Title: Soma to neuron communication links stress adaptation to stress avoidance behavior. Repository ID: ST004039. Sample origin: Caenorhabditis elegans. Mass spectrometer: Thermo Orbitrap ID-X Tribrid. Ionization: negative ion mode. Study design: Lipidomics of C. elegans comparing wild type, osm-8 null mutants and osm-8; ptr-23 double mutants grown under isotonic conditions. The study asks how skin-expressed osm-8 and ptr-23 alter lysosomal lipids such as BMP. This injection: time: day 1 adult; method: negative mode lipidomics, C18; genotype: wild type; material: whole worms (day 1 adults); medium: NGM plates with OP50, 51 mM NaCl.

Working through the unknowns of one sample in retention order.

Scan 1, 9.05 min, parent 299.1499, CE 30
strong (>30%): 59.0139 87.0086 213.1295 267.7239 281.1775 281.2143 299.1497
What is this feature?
Tentative composition C15H23O6-. This scan alone may not settle the call. Estimated probability 0.90. The spectrum may be mixed.
Annotated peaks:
299.1497 precursor
87.0086 C3H3O3-
59.0139 C2H3O2-

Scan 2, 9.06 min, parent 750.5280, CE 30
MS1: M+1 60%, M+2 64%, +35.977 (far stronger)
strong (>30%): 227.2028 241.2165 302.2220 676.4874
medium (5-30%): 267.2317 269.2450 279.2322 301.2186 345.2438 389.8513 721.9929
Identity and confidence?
Probably PC 30:0, C38H76NO8P, as [M+HCOO]-.

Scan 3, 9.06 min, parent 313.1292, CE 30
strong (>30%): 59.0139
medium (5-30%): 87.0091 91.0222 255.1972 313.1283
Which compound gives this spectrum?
Tentative composition C15H21O7-. This scan alone may not settle the call. Estimated probability 0.83. The spectrum may be mixed.
Annotated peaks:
313.1283 precursor
87.0091 C3H3O3-
59.0139 C2H3O2-

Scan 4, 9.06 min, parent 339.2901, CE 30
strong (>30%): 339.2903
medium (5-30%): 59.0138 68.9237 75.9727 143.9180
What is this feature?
Tentative composition C21H39O3-. This scan alone may not settle the call. The spectrum may be mixed.

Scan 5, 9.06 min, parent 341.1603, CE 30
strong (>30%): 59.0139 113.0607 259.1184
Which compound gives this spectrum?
Tentative composition C17H25O7-. Estimated probability 0.60. The spectrum may be mixed.
Annotated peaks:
259.1184 C12H19O6-
113.0607 C6H9O2-
59.0139 C2H3O2-

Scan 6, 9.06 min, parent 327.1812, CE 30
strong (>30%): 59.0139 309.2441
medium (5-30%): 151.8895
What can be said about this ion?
Tentative composition C17H27O6-. Estimated probability 0.80. The spectrum may be mixed.
Annotated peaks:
59.0139 C2H3O2-

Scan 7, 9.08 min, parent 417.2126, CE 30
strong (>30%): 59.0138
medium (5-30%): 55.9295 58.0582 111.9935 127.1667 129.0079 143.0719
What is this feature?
Tentative composition C20H33O9-. Estimated probability 0.65. The spectrum may be mixed.
Annotated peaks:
143.0719 C7H11O3-
59.0138 C2H3O2-

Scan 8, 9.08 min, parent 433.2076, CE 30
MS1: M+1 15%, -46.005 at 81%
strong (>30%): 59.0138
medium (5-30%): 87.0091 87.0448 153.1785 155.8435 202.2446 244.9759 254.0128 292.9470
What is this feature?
Tentative composition C20H33O10-. This scan alone may not settle the call. Estimated probability 0.89.
Annotated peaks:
87.0448 C4H7O2-
87.0091 C3H3O3-
59.0138 C2H3O2-

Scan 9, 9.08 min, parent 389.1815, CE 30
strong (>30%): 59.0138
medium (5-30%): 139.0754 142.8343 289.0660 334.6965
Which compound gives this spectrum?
Tentative composition C18H29O9-. Estimated probability 0.87. The spectrum may be mixed.
Annotated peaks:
59.0138 C2H3O2-

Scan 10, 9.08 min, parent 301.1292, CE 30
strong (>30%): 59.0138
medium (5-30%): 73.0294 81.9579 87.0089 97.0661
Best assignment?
Tentative composition C14H21O7-. Estimated probability 0.86. The spectrum may be mixed.
Annotated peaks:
97.0661 C6H9O-
87.0089 C3H3O3-
73.0294 C3H5O2-
59.0138 C2H3O2-

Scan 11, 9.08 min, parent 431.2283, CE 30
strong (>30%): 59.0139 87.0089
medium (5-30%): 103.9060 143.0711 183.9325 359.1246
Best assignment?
Tentative composition C21H35O9-. Estimated probability 0.68. The spectrum may be mixed.
Annotated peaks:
143.0711 C7H11O3-
87.0089 C3H3O3-
59.0139 C2H3O2-

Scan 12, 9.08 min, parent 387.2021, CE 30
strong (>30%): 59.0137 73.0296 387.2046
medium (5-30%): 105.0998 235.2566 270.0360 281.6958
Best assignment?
Tentative composition C19H31O8-. Estimated probability 0.80. The spectrum may be mixed.
Annotated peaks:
387.2046 precursor
73.0296 C3H5O2-
59.0137 C2H3O2-

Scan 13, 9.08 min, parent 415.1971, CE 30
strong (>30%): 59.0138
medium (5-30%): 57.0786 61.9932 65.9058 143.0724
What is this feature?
The ion is C20H31O9-. This scan alone may not settle the call. Estimated probability 0.94. The spectrum may be mixed.
Annotated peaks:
143.0724 C7H11O3-
59.0138 C2H3O2-

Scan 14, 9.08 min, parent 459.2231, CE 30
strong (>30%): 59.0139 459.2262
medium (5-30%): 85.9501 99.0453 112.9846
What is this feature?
Tentative composition C22H35O10-. Estimated probability 0.58. The spectrum may be mixed.
Annotated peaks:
459.2262 precursor
99.0453 C5H7O2-
59.0139 C2H3O2-

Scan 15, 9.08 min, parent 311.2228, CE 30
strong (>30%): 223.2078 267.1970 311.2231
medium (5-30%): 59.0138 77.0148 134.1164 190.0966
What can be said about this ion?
The ion is C18H31O4-. The spectrum may be mixed.

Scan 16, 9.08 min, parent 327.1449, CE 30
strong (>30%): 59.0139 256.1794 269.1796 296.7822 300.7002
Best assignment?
Tentative composition C16H23O7-. This scan alone may not settle the call. The spectrum may be mixed.

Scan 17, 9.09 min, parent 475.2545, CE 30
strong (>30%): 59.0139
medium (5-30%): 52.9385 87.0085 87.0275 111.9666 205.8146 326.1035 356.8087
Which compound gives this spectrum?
The ion is C23H39O10-. This scan alone may not settle the call. The spectrum may be mixed.

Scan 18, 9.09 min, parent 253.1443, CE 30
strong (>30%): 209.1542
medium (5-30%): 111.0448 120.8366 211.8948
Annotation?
C14H21O4-; most likely C14H22O4 as [M-H]-. No structure assigned. Estimated probability 0.88. The spectrum may be mixed.
Possible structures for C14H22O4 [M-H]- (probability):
C=C1C(=O)OC(CCCCCCCC)C1C(=O)O 0.26
4-methyl-2-octyl-5-oxo-2H-furan-3-carboxylic acid, CCCCCCCCC1OC(=O)C(C)=C1C(=O)O 0.05
none of these 0.69
Annotated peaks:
209.1542 C13H21O2-
111.0448 C6H7O2-

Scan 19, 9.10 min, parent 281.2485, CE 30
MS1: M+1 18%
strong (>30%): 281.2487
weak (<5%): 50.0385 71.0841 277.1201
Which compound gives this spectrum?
Tentative composition C18H33O2-. This scan alone may not settle the call.

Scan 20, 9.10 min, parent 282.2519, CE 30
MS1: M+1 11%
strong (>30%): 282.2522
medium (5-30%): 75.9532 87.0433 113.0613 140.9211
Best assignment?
Tentative composition C18H33O2-. What was isolated is the M+1 isotope of that ion.

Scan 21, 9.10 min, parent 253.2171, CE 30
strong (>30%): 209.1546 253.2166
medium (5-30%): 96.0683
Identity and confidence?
The ion is C16H29O2-. This scan alone may not settle the call. Estimated probability 0.98. The spectrum may be mixed.
Annotated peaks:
253.2166 precursor
209.1546 C13H21O2-

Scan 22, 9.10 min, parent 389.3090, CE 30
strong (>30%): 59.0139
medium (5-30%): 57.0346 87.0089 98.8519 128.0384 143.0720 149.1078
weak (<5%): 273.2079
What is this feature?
Candidate ion formulas, none certain: C22H45O3S- (score 0.34, explains 57%). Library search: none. The spectrum may be mixed.
